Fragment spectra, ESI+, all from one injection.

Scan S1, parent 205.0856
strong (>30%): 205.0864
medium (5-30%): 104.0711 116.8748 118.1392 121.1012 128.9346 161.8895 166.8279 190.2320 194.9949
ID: Tentative composition C12H13O3+. This scan alone may not settle the call. It comes off at 391 s.

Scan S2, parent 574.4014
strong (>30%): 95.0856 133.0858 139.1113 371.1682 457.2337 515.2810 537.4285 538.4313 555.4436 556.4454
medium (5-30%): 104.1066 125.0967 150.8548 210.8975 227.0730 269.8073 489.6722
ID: By mass alone: 133.0858 C6H13O3+, 125.0967 C8H13O+, 104.1066 C5H14NO+, 95.0856 C7H11+. It comes off at 385 s.

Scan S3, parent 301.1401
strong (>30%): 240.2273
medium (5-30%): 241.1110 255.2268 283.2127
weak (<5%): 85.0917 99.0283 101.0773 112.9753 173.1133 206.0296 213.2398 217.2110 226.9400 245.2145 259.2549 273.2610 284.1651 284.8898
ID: The ion is C16H22NaO4+. Another ion of the same compound would help confirm this. Much of the strong signal is not assigned to this ion. It comes off at 405 s.

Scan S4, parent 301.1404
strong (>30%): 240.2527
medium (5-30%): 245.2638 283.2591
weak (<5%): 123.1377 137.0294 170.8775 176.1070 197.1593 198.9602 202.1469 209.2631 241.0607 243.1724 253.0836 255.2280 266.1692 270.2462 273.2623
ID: Tentative composition C16H22NaO4+. It comes off at 416 s.

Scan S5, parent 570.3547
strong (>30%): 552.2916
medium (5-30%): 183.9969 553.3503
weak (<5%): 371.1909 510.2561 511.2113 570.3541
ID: The ion is C30H53NO7P+. This scan alone may not settle the call. Much of the strong signal is not assigned to this ion. It comes off at 416 s.

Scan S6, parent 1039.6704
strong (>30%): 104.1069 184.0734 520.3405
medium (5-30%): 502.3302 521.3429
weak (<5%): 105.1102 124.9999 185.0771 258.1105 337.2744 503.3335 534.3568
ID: Main product ions: 184.0734 C5H15NO4P+, 104.1069 C5H14NO+. Tentative composition C52H101N2O14P2+. Likely class: Glycerophospholipids. It comes off at 411 s.

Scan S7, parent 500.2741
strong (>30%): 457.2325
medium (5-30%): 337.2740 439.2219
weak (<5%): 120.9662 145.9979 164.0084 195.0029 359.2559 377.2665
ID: Fragments: 457.2325 C21H39NaO7P+, 439.2219 C21H37NaO6P+, 337.2740 C21H37O3+. Tentatively the lipid LPE 18:2 (C23H44NO7P, [M+Na]+). It comes off at 422 s.

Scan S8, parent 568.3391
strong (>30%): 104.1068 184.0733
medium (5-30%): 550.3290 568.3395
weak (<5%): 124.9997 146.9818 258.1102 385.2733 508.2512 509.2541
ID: Assigned ions: 184.0733 C5H15NO4P+, 104.1068 C5H14NO+. Likely the lipid LPC 22:6 (C30H50NO7P, [M+H]+). It comes off at 390 s.

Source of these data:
Sample origin: Homo sapiens
MS platform: LTQ Velos ETD
This injection: method: LC-MS/MS lipidomics, positive mode; material: blood plasma; clinical group: undiagnosed disease network participant (proband or relative)
Data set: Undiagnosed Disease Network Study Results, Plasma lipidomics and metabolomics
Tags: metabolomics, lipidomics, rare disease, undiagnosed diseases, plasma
